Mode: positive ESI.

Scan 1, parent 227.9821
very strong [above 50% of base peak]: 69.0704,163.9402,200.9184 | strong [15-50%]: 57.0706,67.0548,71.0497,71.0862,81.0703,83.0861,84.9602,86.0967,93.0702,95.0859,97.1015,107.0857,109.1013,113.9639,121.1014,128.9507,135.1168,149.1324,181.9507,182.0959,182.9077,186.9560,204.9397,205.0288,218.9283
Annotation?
Reads as iron adduct ion (FeC6H8N2O4+). A better scan would help confirm this. (p = 0.85). It comes off at 60 s.

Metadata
Acquired on: Q Exactive
Method: C18 positive ESI Q Exactive Plus
Run type: standard
Title: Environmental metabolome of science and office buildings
Keywords: built environment
Accession: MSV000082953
